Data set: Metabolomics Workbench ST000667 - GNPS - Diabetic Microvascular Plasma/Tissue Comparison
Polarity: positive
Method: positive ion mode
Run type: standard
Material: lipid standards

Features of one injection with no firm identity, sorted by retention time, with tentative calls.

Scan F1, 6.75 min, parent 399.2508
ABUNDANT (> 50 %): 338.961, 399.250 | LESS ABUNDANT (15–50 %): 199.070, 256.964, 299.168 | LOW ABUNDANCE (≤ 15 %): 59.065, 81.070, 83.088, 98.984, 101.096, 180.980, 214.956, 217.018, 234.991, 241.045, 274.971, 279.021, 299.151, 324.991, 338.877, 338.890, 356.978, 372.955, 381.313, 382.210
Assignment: Ion formula probably C18H40O7P+. Much of the strong signal is not assigned to this ion.

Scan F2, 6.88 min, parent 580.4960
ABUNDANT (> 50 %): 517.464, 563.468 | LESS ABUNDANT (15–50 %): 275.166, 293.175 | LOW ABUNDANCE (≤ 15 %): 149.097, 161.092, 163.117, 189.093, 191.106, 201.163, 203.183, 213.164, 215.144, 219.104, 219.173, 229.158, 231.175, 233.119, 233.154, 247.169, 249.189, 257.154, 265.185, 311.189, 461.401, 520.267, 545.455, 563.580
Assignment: Likely formula C35H62O5 ([M+NH4]+, ion C35H66NO5+).
Peak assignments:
m/z 149.097 C10H13O+
m/z 191.106 C12H15O2+
m/z 201.163 C15H21+
m/z 229.158 C16H21O+
m/z 247.169 C16H23O2+
m/z 257.154 C17H21O2+
m/z 275.166 C17H23O3+
m/z 293.175 C17H25O4+
m/z 517.464 C34H61O3+ (loss of CH5NO2)
m/z 563.468 C35H63O5+ (loss of NH3)

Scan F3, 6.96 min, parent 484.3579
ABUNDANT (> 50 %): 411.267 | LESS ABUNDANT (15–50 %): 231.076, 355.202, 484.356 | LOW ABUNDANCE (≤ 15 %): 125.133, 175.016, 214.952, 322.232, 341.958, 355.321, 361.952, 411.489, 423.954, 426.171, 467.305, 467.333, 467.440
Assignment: Tentative formulas, best first: C27H51NO4P+ 0.76; C27H50NO6+ 0.22. If C27H51NO4P+: peaks explained: 467.333 C27H48O4P+, 411.267 C23H40O4P+, 355.202 C19H32O4P+, 231.076 C10H16O4P+. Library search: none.

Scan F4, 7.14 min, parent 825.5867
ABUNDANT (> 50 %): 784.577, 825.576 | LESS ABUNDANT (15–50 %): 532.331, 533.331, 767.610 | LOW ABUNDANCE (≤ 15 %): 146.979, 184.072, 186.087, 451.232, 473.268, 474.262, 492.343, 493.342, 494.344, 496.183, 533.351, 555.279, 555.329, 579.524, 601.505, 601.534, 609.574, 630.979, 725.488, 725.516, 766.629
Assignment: Ion formula probably C48H83NaO7P+. This ion alone may not settle the call.
Peak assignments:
m/z 533.331 C29H51NaO5P+
m/z 555.279 C30H45NaO6P+
m/z 825.576 C48H83NaO7P+ precursor

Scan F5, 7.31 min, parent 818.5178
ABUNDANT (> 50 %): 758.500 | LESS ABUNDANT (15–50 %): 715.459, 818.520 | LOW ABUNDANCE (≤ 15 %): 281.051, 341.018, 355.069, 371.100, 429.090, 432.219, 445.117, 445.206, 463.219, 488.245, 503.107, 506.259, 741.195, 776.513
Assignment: Precursor loses C2H2O to 776.513, C2H4O2 to 758.500. No confident formula. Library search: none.

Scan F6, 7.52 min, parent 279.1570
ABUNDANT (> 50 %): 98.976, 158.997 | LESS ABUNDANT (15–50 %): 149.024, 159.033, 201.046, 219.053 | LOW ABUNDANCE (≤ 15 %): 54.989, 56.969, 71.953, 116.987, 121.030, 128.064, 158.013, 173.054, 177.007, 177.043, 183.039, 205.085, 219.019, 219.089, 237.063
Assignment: Probably not a sample metabolite as such: calcium adduct ion, CaC10H27N2O4+.

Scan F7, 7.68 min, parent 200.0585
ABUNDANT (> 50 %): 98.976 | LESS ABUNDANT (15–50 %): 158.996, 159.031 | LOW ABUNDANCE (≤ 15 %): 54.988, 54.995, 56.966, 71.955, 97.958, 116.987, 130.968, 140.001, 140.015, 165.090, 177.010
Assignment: Probably not a sample metabolite as such: calcium adduct ion, CaC7H14NO3+.

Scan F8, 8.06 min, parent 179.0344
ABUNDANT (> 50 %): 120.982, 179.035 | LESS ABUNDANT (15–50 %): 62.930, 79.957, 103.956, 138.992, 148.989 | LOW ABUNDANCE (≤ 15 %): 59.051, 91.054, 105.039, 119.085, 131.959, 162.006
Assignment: Probably not a sample metabolite as such: iron adduct ion, FeC3H13N3O2+.

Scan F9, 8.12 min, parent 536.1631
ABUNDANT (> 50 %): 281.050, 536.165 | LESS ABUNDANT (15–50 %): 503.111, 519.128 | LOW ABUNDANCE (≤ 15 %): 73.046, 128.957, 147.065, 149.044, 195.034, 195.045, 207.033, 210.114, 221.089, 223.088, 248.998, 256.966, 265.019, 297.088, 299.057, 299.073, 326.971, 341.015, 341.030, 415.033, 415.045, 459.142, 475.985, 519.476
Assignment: Likely siloxane background ion.

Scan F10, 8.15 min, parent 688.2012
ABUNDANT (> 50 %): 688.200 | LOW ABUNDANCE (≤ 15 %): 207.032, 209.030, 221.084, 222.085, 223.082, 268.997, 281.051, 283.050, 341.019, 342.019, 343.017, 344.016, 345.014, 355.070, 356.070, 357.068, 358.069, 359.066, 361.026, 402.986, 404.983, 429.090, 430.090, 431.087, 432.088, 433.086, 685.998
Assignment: Tentative formulas, best first: C36H34NO13+ 0.22; C34H35NNaO13+ 0.10. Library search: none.

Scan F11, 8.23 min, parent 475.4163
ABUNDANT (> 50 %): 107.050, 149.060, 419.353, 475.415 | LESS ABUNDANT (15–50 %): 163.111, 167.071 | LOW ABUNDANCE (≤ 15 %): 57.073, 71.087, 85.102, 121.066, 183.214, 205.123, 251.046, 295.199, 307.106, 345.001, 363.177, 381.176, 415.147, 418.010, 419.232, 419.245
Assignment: [M+H]+ of C31H54O3; a weak lead is octadecyl 3-(3-tert-butyl-4-hydroxyphenyl)propanoate, CCCCCCCCCCCCCCCCCCOC(=O)CCc1ccc(O)c(C(C)(C)C)c1 or something close to it. Class: Fatty Acyls.
Peak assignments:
m/z 107.050 C7H7O+
m/z 121.066 C8H9O+
m/z 149.060 C9H9O2+
m/z 163.111 C11H15O+
m/z 167.071 C9H11O3+
m/z 205.123 C13H17O2+
m/z 419.353 C27H47O3+ (loss of C4H8)
m/z 475.415 C31H55O3+ precursor
Possible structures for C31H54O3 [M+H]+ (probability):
octadecyl 3-(3-tert-butyl-4-hydroxyphenyl)propanoate, CCCCCCCCCCCCCCCCCCOC(=O)CCc1ccc(O)c(C(C)(C)C)c1 0.58
tetradecyl 3-(3,5-ditert-butyl-4-hydroxyphenyl)propanoate, CCCCCCCCCCCCCCOC(=O)CCc1cc(C(C)(C)C)c(O)c(C(C)(C)C)c1 0.06
octadecan-2-yl 3-(3-tert-butyl-4-hydroxyphenyl)propanoate, CCCCCCCCCCCCCCCCC(C)OC(=O)CCc1ccc(O)c(C(C)(C)C)c1 0.04
octadecyl 3-(2-tert-butyl-4-hydroxyphenyl)propanoate, CCCCCCCCCCCCCCCCCCOC(=O)CCc1ccc(O)cc1C(C)(C)C 0.04
none of these 0.28

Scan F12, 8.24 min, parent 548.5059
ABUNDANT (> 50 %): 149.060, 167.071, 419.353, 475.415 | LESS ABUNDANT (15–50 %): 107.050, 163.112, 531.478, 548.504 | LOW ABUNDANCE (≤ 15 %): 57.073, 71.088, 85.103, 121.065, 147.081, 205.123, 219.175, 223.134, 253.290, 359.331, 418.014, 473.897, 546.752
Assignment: Likely Irganox 1076, CCCCCCCCCCCCCCCCCCOC(=O)CCc1cc(C(C)(C)C)c(O)c(C(C)(C)C)c1 or a close isomer (C35H62O3, [M+NH4]+). Class: Fatty Acyls.
Peak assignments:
m/z 107.050 C7H7O+
m/z 121.065 C8H9O+
m/z 149.060 C9H9O2+
m/z 163.112 C11H15O+
m/z 167.071 C9H11O3+
m/z 205.123 C13H17O2+
m/z 219.175 C15H23O+
m/z 419.353 C27H47O3+
m/z 475.415 C31H55O3+ (loss of C4H11N)
m/z 531.478 C35H63O3+ (loss of NH3)
m/z 548.504 C35H66NO3+ precursor
Possible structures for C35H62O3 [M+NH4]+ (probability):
Irganox 1076, CCCCCCCCCCCCCCCCCCOC(=O)CCc1cc(C(C)(C)C)c(O)c(C(C)(C)C)c1 0.81
none of these 0.19

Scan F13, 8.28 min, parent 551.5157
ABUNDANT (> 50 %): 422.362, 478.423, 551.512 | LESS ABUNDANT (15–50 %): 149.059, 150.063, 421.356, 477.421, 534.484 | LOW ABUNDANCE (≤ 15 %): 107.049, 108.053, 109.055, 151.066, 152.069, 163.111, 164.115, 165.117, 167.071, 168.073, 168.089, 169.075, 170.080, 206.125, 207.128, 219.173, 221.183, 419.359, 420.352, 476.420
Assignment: Tentative formulas, best first: C34H67N2O3+ 0.46. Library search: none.

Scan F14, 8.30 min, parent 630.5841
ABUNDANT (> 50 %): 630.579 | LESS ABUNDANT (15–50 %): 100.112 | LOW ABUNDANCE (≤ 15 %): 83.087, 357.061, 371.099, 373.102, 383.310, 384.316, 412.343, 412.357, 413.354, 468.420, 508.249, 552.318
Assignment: Probably Cer 39:1;O2, C39H77NO3, as [M+Na]+. This ion alone may not settle the call.
Peak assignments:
m/z 83.087 C6H11+
m/z 100.112 C6H14N+
m/z 630.579 C39H77NNaO3+ precursor

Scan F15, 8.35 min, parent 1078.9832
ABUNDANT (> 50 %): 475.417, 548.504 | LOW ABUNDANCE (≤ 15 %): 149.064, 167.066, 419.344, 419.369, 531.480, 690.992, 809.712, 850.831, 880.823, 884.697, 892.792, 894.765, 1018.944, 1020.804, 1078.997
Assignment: The ion is C70H128NO6+. This ion alone may not settle the call.

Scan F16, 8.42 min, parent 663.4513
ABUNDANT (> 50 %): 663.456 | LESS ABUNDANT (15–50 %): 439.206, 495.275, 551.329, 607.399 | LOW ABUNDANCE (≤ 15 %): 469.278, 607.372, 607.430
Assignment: [M+H]+ of C42H63O4P, probably Tris(2,4-di-tert-butylphenyl)phosphate, CC(C)(C)c1ccc(OP(=O)(Oc2ccc(C(C)(C)C)cc2C(C)(C)C)Oc2ccc(C(C)(C)C)cc2C(C)(C)C)c(C(C)(C)C)c1. Class: Organic phosphoric acids and derivatives.
Peak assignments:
m/z 439.206 C26H32O4P+
m/z 551.329 C34H48O4P+
m/z 607.399 C38H56O4P+ (loss of C4H8)
m/z 663.456 C42H64O4P+ precursor
Possible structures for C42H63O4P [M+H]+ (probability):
Tris(2,4-di-tert-butylphenyl)phosphate, CC(C)(C)c1ccc(OP(=O)(Oc2ccc(C(C)(C)C)cc2C(C)(C)C)Oc2ccc(C(C)(C)C)cc2C(C)(C)C)c(C(C)(C)C)c1 0.79
tris(3,5-ditert-butylphenyl) phosphate, CC(C)(C)c1cc(OP(=O)(Oc2cc(C(C)(C)C)cc(C(C)(C)C)c2)Oc2cc(C(C)(C)C)cc(C(C)(C)C)c2)cc(C(C)(C)C)c1 0.04
none of these 0.17

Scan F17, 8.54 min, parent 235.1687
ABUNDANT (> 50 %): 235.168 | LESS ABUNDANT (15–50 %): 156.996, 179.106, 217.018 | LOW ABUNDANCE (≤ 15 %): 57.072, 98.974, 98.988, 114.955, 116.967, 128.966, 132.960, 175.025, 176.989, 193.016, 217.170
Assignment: Likely formula C15H22O2 ([M+H]+, ion C15H23O2+).

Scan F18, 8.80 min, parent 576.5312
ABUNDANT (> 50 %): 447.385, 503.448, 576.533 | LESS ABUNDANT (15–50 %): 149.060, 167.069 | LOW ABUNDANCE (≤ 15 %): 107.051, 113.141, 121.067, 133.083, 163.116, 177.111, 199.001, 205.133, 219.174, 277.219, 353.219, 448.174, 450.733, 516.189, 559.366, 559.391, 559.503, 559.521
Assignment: [M+NH4]+ of C37H66O3; a weak lead is icosyl 3-(3,5-ditert-butyl-4-hydroxyphenyl)propanoate, CCCCCCCCCCCCCCCCCCCCOC(=O)CCc1cc(C(C)(C)C)c(O)c(C(C)(C)C)c1 or something close to it. Class: Fatty Acyls.
Peak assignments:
m/z 107.051 C7H7O+
m/z 149.060 C9H9O2+
m/z 167.069 C9H11O3+
m/z 447.385 C29H51O3+
m/z 503.448 C33H59O3+ (loss of C4H11N)
m/z 559.503 C37H67O3+ (loss of NH3)
m/z 576.533 C37H70NO3+ precursor
Possible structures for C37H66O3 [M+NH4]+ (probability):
icosyl 3-(3,5-ditert-butyl-4-hydroxyphenyl)propanoate, CCCCCCCCCCCCCCCCCCCCOC(=O)CCc1cc(C(C)(C)C)c(O)c(C(C)(C)C)c1 0.54
CCCCCCCCCCCCCCc1c(CCC(=O)OCCCCCCCCCC)ccc(O)c1C(C)(C)C 0.04
icosan-9-yl 3-(3,5-ditert-butyl-4-hydroxyphenyl)propanoate, CCCCCCCCCCCC(CCCCCCCC)OC(=O)CCc1cc(C(C)(C)C)c(O)c(C(C)(C)C)c1 0.03
none of these 0.39

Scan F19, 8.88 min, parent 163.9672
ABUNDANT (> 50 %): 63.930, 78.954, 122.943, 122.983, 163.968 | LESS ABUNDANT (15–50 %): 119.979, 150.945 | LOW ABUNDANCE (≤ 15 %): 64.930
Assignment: Likely inorganic or metal-containing ion.
